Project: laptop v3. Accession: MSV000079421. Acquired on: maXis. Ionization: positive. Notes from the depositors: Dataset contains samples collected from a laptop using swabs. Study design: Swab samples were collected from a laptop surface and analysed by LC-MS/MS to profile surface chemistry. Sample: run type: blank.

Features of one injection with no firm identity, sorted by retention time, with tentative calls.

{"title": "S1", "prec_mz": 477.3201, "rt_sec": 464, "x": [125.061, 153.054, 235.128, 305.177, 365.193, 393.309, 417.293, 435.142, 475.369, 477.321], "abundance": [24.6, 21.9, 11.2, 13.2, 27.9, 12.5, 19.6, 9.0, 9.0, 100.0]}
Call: Ion formula probably C28H45O6+. This scan alone may not settle the call.

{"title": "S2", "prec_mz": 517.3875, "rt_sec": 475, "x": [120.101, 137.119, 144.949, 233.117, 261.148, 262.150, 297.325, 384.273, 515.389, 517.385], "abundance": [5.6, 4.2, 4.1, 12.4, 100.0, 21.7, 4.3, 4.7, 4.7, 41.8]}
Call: Likely formula C30H54O5 ([M+Na]+, ion C30H54NaO5+). This scan alone may not settle the call.
Annotated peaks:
- 517.385 C30H54NaO5+ precursor
- 233.117 C14H17O3+

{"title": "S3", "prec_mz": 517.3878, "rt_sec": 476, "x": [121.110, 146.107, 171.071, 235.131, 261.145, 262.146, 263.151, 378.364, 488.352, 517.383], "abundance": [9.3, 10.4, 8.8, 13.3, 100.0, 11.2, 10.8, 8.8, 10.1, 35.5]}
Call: Likely formula C30H54O5 ([M+Na]+, ion C30H54NaO5+). This scan alone may not settle the call.
Annotated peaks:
- 517.383 C30H54NaO5+ precursor
- 261.145 C14H22NaO3+

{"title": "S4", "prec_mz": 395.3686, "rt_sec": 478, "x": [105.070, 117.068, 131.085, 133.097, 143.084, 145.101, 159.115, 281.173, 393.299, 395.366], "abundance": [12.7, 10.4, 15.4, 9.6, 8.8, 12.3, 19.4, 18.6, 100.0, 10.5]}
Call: Ion formula probably C29H47+. This scan alone may not settle the call. Some main peaks are unassigned, so the spectrum may be mixed.

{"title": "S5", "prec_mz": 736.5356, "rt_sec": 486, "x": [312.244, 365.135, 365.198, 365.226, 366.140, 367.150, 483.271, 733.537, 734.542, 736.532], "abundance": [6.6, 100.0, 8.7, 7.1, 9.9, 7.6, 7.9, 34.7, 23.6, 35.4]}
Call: A weak lead: HexCer 34:2;O3, C40H75NO9, [M+Na]+. Another ion of the same compound would help confirm this.
Annotated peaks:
- 736.532 C40H75NNaO9+ precursor
- 365.226 C28H29+

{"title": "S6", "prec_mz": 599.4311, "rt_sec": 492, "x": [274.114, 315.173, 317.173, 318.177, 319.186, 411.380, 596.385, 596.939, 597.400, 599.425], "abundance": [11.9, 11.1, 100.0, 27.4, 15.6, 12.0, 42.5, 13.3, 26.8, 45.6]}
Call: Ion formula probably C35H60NaO6+. This scan alone may not settle the call.

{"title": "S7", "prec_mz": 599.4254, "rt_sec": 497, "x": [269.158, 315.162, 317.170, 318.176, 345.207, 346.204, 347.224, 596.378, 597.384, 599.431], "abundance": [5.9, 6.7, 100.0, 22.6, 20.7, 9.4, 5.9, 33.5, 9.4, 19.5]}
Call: Ion formula probably C35H60NaO6+. This scan alone may not settle the call.
Annotated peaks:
- 599.431 C35H60NaO6+ precursor
- 345.207 C21H29O4+
- 317.170 C17H26NaO4+

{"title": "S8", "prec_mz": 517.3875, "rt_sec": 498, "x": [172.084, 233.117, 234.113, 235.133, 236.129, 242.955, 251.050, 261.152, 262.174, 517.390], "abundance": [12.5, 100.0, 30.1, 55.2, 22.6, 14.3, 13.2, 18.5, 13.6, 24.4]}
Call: Ion formula C30H54NaO5+; adduct and structure open. This scan alone may not settle the call.

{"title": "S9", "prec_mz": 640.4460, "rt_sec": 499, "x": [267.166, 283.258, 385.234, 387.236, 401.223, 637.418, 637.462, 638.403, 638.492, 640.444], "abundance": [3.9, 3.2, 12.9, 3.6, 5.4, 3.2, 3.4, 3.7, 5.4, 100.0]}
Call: Ion formula probably C37H64NNaO4P+. This scan alone may not settle the call.

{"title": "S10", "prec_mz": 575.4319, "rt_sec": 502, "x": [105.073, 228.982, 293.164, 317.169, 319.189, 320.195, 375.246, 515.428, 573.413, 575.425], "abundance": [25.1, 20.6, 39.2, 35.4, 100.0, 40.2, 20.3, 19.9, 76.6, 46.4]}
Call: Ion formula probably C35H59O6+. Some main peaks are unassigned, so the spectrum may be mixed.

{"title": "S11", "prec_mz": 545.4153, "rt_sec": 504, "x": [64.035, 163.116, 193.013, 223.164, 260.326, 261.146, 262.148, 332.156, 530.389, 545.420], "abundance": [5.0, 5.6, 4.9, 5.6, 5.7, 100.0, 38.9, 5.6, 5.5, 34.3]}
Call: Ion formula probably C32H58NaO5+. This scan alone may not settle the call.
Annotated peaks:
- 545.420 C32H58NaO5+ precursor
- 261.146 C14H22NaO3+

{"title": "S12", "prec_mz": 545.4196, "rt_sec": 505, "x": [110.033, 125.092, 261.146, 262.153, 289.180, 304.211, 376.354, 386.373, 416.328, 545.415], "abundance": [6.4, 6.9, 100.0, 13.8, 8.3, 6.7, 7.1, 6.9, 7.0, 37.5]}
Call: Ion formula probably C32H58NaO5+. This scan alone may not settle the call.
Annotated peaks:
- 545.415 C32H58NaO5+ precursor
- 289.180 C18H25O3+
- 261.146 C14H22NaO3+

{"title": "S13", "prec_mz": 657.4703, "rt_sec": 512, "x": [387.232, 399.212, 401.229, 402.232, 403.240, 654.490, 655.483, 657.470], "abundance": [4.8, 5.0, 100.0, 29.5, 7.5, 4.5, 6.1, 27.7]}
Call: Likely formula C38H66O7 ([M+Na]+, ion C38H66NaO7+). This scan alone may not settle the call.
Annotated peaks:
- 657.470 C38H66NaO7+ precursor
- 401.229 C22H34NaO5+
- 399.212 C22H32NaO5+

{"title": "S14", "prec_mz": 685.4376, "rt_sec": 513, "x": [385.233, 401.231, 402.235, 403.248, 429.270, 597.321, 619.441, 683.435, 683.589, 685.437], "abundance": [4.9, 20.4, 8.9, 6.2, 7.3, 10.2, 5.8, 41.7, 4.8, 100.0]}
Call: Ion formula probably C42H63NaO4P+. Another ion of the same compound would help confirm this.

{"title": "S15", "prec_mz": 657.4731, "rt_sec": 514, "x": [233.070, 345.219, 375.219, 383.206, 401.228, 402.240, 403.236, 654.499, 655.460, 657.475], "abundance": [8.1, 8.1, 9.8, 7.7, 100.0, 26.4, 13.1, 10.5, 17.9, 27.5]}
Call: Ion formula probably C38H66NaO7+. This scan alone may not settle the call.
Annotated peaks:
- 657.475 C38H66NaO7+ precursor
- 402.240 C22H35NaO5+•
- 401.228 C22H34NaO5+

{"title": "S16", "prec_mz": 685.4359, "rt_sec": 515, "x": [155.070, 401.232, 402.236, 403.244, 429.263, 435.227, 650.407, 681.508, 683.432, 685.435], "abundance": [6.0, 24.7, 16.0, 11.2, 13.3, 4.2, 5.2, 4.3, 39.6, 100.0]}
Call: Ion formula C42H63NaO4P+; adduct and structure open. Another ion of the same compound would help confirm this.

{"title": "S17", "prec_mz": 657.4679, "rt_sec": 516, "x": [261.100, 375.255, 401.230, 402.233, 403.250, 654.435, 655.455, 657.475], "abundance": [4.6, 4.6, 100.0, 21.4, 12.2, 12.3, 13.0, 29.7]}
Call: Ion formula probably C38H66NaO7+. This scan alone may not settle the call.
Annotated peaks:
- 657.475 C38H66NaO7+ precursor
- 403.250 C24H35O5+
- 401.230 C22H34NaO5+
- 375.255 C23H35O4+

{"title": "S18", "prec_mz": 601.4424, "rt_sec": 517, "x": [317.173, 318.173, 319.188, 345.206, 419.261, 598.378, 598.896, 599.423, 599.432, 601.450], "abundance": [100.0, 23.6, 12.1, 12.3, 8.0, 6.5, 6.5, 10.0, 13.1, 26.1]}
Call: Ion formula probably C37H61O6+. This scan alone may not settle the call.
Annotated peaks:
- 601.450 C37H61O6+ precursor
- 345.206 C21H29O4+
- 317.173 C19H25O4+

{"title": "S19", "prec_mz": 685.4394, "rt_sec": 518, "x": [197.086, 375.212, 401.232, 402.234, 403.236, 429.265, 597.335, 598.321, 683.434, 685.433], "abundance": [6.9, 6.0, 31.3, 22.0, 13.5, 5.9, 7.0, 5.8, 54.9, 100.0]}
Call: Ion formula probably C42H63NaO4P+. Another ion of the same compound would help confirm this.

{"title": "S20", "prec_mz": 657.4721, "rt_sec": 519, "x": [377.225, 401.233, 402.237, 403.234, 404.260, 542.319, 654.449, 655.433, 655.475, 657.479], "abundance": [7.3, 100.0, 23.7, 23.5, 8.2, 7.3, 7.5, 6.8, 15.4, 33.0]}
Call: Ion formula probably C38H66NaO7+. This scan alone may not settle the call.

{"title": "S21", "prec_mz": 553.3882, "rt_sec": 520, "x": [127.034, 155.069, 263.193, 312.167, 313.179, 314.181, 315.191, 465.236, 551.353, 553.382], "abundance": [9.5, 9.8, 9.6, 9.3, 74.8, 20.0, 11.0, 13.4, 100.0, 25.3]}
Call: Ion formula probably C33H54NaO5+. This scan alone may not settle the call.

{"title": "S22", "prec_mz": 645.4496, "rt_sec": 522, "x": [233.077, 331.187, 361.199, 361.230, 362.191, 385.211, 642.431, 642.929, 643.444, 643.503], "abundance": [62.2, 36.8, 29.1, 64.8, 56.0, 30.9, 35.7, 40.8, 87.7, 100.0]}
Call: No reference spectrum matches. No formula scored well.

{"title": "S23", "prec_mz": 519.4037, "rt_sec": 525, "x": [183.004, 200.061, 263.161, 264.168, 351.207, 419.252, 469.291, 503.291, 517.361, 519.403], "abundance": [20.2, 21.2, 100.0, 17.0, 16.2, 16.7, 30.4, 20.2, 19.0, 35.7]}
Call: Ion formula probably C32H55O5+. This scan alone may not settle the call. Some main peaks are unassigned, so the spectrum may be mixed.

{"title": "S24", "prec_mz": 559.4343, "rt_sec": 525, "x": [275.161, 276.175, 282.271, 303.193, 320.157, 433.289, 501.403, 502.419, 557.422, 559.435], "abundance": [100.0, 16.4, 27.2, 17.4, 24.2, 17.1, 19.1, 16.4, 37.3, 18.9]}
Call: Ion formula probably C35H59O5+. This scan alone may not settle the call. Some main peaks are unassigned, so the spectrum may be mixed.

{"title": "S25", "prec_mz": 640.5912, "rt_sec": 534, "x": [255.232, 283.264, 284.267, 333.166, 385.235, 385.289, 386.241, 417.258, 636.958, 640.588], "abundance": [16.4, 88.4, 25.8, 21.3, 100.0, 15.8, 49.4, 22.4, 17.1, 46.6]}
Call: Ion formula probably C39H78NO5+. This scan alone may not settle the call.

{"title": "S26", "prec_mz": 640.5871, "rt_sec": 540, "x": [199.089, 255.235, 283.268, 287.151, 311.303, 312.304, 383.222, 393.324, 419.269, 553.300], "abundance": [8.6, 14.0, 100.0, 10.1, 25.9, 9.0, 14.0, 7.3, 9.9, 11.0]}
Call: Ion formula probably C39H78NO5+.

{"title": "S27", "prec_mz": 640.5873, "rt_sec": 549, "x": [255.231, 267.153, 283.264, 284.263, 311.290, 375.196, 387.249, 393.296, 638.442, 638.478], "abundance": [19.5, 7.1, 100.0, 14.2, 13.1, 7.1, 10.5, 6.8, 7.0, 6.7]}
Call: Ion formula probably C39H78NO5+.
Annotated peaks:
- 283.264 C18H35O2+
- 255.231 C16H31O2+

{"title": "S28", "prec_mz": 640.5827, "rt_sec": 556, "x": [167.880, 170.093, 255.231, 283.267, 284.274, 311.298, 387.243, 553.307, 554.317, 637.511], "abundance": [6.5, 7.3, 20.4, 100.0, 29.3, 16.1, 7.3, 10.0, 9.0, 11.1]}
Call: Ion formula probably C39H78NO5+. This scan alone may not settle the call. Some main peaks are unassigned, so the spectrum may be mixed.

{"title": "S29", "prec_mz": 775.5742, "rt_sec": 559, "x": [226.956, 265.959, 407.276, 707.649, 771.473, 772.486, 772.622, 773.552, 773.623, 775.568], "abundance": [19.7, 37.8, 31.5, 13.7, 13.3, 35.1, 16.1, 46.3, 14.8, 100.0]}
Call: Ion formula probably C44H80NaO9+. Another ion of the same compound would help confirm this.

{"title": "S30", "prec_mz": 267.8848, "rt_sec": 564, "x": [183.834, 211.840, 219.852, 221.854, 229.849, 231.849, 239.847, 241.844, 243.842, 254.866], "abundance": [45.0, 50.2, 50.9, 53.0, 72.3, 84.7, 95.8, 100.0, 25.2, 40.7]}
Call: Likely inorganic or metal-containing ion.
